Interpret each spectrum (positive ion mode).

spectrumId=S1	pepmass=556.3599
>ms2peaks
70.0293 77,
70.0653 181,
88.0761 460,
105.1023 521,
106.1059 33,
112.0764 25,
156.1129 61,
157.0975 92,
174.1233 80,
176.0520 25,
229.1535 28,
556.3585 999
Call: Fragments with one fitting formula: 105.1023 C4H13N2O+, 88.0761 C4H10NO+, 70.0653 C4H8N+, 70.0293 C3H4NO+. No confident formula. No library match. Observed at 8.9 min.

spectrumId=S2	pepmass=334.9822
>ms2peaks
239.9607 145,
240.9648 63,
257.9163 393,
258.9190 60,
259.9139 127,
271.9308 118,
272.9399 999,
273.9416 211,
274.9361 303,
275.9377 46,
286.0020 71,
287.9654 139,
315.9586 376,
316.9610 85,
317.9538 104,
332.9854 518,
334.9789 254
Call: Reads as inorganic or metal-containing ion. (p = 0.80). Observed at 8.9 min.

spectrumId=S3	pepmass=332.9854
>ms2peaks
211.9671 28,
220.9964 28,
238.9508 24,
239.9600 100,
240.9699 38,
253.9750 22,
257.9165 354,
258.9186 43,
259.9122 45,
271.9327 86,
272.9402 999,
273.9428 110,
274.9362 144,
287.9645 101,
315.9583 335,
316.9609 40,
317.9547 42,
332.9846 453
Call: Reads as inorganic or metal-containing ion. (p = 0.80). Observed at 9.0 min.

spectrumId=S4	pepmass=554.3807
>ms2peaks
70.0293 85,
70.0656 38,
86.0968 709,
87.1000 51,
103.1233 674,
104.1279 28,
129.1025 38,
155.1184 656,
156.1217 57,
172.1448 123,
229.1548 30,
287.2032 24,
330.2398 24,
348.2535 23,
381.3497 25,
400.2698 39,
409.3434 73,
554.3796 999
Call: Fragments with one fitting formula: 103.1233 C5H15N2+, 86.0968 C5H12N+, 70.0656 C4H8N+, 70.0293 C3H4NO+. No confident formula. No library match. Observed at 9.3 min.

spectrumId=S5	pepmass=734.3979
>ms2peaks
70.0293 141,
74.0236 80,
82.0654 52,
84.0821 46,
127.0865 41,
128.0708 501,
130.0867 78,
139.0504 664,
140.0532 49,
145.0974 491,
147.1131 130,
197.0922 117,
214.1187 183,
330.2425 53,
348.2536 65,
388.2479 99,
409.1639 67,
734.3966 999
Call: Fragments with one fitting formula: 84.0821 C5H10N+, 74.0236 C2H4NO2+, 70.0293 C3H4NO+. No confident formula. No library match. Observed at 9.3 min.

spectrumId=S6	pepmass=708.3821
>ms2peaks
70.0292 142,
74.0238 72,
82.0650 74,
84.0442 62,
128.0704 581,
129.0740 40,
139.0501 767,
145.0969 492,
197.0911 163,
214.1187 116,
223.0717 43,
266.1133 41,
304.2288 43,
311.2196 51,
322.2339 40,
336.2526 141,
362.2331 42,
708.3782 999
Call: Fragments with one fitting formula: 74.0238 C2H4NO2+, 70.0292 C3H4NO+. No confident formula. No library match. Observed at 9.3 min.

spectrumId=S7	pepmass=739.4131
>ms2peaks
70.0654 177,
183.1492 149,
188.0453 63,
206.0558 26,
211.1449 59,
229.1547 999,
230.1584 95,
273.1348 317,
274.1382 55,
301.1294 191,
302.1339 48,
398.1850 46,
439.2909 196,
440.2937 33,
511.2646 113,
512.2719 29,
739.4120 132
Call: Likely formula C37H54N8O8 ([M+H]+, ion C37H55N8O8+). Class: Carboxylic acids and derivatives. (p = 0.84). Observed at 9.4 min.
Peaks: 70.0654: C4H8N+ | 188.0453: C9H6N3O2+ | 211.1449: C11H19N2O2+ | 739.4120: precursor

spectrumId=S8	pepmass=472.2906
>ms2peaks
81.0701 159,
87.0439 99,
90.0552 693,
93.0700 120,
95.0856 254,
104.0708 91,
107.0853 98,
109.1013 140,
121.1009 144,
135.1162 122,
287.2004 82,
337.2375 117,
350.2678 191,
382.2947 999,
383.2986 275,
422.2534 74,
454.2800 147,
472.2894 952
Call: Likely formula C24H41NO8 ([M+H]+, ion C24H42NO8+). Class: Carboxylic acids and derivatives. (p = 0.85). Observed at 9.4 min.
Peaks: 81.0701: C6H9+ | 87.0439: C4H7O2+ | 90.0552: C3H8NO2+ | 93.0700: C7H9+ | 95.0856: C7H11+ | 104.0708: C4H10NO2+ | 107.0853: C8H11+ | 109.1013: C8H13+ | 121.1009: C9H13+ | 135.1162: C10H15+ | 337.2375: C20H33O4+ | 350.2678: C21H36NO3+ | 382.2947: C22H40NO4+ (loss of C2H2O4) | 422.2534: C23H36NO6+ (loss of CH6O2) | 454.2800: C24H40NO7+ (loss of H2O) | 472.2894: precursor

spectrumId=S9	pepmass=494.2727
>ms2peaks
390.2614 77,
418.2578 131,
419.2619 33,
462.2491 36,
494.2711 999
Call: Likely formula C24H41NO8 ([M+Na]+, ion C24H41NNaO8+). (p = 0.74). Observed at 9.4 min.
Peaks: 462.2491: C23H37NNaO7+ (loss of CH4O) | 494.2711: precursor

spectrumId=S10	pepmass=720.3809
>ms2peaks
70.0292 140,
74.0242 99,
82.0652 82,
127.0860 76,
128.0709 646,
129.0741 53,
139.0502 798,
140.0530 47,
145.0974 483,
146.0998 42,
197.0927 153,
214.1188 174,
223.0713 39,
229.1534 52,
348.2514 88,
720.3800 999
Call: Fragments with one fitting formula: 74.0242 C2H4NO2+, 70.0292 C3H4NO+. No confident formula. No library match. Observed at 9.5 min.

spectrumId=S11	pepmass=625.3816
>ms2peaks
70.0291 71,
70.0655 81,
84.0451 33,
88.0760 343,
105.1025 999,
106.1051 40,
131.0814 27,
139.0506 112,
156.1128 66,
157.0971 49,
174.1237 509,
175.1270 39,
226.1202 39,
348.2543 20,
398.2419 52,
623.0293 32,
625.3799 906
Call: Fragments with one fitting formula: 105.1025 C4H13N2O+, 88.0760 C4H10NO+, 70.0655 C4H8N+, 70.0291 C3H4NO+. No confident formula. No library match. Observed at 9.6 min.

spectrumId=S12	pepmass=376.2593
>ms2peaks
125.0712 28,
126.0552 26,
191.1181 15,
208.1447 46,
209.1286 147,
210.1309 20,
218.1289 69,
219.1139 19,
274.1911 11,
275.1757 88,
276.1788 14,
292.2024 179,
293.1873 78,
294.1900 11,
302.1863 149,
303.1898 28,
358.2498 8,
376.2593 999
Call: Likely CC(C)(C)C(=O)Nc1cc(NC(=O)C(C)(C)C)cc(NC(=O)C(C)(C)C)c1 (C21H33N3O3, [M+H]+). Class: Benzene and substituted derivatives. (p = 0.71). Observed at 9.6 min.
Possible structures for C21H33N3O3 [M+H]+ (probability): CC(C)(C)C(=O)Nc1cc(NC(=O)C(C)(C)C)cc(NC(=O)C(C)(C)C)c1 0.71 | other 0.29
Peaks: 125.0712: C6H9N2O+ | 126.0552: C6H8NO2+ | 191.1181: C11H15N2O+ | 208.1447: C11H18N3O+ | 209.1286: C11H17N2O2+ | 218.1289: C12H16N3O+ | 219.1139: C12H15N2O2+ | 274.1911: C16H24N3O+ | 275.1757: C16H23N2O2+ (*c1cc(NC(=O)C(C)(C)C)cc(NC(=O)C(C)(C)C)c1) | 302.1863: C17H24N3O2+ (loss of C4H10O) | 358.2498: C21H32N3O2+ (loss of H2O) | 376.2593: precursor

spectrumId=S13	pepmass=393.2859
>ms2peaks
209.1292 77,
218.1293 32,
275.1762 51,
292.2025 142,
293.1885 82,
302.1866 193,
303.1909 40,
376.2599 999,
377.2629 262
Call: Tentatively CC(C)(C)C(=O)Nc1cc(NC(=O)C(C)(C)C)cc(NC(=O)C(C)(C)C)c1 (C21H33N3O3, [M+NH4]+). Class: Benzene and substituted derivatives. (p = 0.67). Observed at 9.6 min.
Possible structures for C21H33N3O3 [M+NH4]+ (probability): CC(C)(C)C(=O)Nc1cc(NC(=O)C(C)(C)C)cc(NC(=O)C(C)(C)C)c1 0.67 | N-[3,5-bis(2-methylbutanoylamino)phenyl]-2-methylbutanamide, CCC(C)C(=O)Nc1cc(NC(=O)C(C)CC)cc(NC(=O)C(C)CC)c1 0.05 | other 0.28
Peaks: 209.1292: C11H17N2O2+ | 275.1762: C16H23N2O2+ | 292.2025: C16H26N3O2+ | 376.2599: C21H34N3O3+ (loss of NH3)

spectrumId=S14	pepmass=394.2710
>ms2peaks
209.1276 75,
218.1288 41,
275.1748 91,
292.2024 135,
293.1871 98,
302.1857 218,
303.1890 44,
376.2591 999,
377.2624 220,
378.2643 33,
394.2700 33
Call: Likely formula C21H35N3O4 ([M+H]+, ion C21H36N3O4+). (p = 0.81). Observed at 9.7 min.
Possible structures for C21H35N3O4 [M+H]+ (probability): CC(C)(C)C(=O)NCC1OC(Cc2cc(CN3CCCCC3)on2)CCC1O (in silico) 0.10 | other 0.90
Peaks: 209.1276: C11H17N2O2+ | 218.1288: C12H16N3O+ | 275.1748: C16H23N2O2+ | 292.2024: C16H26N3O2+ | 293.1871: C16H25N2O3+ | 376.2591: C21H34N3O3+ (loss of H2O) | 394.2700: precursor

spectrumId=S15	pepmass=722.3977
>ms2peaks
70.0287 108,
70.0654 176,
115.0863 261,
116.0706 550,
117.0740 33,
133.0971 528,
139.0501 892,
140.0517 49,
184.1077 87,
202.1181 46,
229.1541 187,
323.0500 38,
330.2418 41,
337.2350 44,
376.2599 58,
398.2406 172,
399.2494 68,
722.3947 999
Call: Fragments with one fitting formula: 116.0706 C5H10NO2+, 115.0863 C5H11N2O+, 70.0654 C4H8N+, 70.0287 C3H4NO+. No confident formula. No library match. Observed at 9.7 min.

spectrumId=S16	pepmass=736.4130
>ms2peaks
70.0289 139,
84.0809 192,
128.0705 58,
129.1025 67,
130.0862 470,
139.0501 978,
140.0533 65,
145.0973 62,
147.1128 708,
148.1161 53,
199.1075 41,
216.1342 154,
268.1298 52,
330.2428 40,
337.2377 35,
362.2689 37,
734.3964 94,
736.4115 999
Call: Fragments with one fitting formula: 84.0809 C5H10N+, 70.0289 C3H4NO+. No confident formula. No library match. Observed at 9.7 min.

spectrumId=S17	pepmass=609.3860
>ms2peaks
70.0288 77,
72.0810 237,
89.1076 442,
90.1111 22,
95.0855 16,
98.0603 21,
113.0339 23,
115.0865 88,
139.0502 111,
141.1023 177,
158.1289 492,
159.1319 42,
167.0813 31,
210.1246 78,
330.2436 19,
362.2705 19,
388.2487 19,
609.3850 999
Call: Fragments with one fitting formula: 115.0865 C5H11N2O+, 89.1076 C4H13N2+, 72.0810 C4H10N+, 70.0288 C3H4NO+. No confident formula. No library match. Observed at 9.7 min.

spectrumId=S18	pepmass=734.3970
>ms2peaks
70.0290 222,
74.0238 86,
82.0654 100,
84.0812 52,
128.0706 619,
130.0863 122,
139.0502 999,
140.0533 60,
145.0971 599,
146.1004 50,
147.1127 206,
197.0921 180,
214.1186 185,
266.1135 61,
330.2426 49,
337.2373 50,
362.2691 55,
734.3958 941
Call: Fragments with one fitting formula: 84.0812 C5H10N+, 82.0654 C5H8N+, 74.0238 C2H4NO2+, 70.0290 C3H4NO+. No confident formula. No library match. Observed at 9.7 min.

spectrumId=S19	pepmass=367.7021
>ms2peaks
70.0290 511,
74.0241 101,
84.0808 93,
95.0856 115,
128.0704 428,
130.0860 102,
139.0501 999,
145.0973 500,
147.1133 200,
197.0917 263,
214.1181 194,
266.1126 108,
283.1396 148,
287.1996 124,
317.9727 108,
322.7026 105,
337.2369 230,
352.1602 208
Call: Fragments with one fitting formula: 84.0808 C5H10N+, 74.0241 C2H4NO2+, 70.0290 C3H4NO+. No confident formula. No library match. Observed at 9.7 min.

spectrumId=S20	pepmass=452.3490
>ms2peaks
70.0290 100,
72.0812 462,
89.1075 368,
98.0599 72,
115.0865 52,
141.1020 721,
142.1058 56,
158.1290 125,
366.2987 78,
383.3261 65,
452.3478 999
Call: Fragments with one fitting formula: 115.0865 C5H11N2O+, 89.1075 C4H13N2+, 72.0812 C4H10N+, 70.0290 C3H4NO+. Ranked ion formulas (unconfirmed): C25H46N3O4+ (94% of fragment height). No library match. Observed at 9.8 min.

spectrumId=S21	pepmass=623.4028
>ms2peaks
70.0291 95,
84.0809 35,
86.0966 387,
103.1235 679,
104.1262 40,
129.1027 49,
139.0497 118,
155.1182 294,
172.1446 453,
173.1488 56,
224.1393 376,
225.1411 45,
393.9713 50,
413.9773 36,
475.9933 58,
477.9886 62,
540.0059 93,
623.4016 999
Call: Fragments with one fitting formula: 103.1235 C5H15N2+, 86.0966 C5H12N+, 84.0809 C5H10N+, 70.0291 C3H4NO+. No confident formula. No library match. Observed at 9.9 min.

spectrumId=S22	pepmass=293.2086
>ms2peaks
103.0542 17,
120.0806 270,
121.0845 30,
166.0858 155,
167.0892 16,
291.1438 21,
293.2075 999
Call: No confident formula. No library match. Observed at 9.9 min.

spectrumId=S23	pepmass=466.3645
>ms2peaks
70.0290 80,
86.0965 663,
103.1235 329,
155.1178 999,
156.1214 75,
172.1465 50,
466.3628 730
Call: Fragments with one fitting formula: 103.1235 C5H15N2+, 86.0965 C5H12N+, 70.0290 C3H4NO+. No confident formula. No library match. Observed at 10.0 min.

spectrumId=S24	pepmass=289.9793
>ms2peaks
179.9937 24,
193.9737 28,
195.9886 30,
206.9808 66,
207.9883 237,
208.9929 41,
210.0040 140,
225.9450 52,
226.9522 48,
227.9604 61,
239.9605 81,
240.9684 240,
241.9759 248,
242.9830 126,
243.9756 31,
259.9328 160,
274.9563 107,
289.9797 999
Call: Reads as inorganic or metal-containing ion. (p = 0.80). Observed at 10.1 min.

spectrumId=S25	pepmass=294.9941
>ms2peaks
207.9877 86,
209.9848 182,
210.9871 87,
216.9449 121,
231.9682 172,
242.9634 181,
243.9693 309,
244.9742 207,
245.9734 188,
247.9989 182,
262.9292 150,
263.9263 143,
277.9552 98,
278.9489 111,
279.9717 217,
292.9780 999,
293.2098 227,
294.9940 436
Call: Reads as inorganic or metal-containing ion. (p = 0.80). Observed at 10.1 min.

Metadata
Organism: Burkholderia
MS platform: impact
Strain: Burkholderia cenocepacia J2315
Time: 48 h
Extract: solid-phase extraction
Medium: LB
Data set: Burkholderia trimethoprim LB
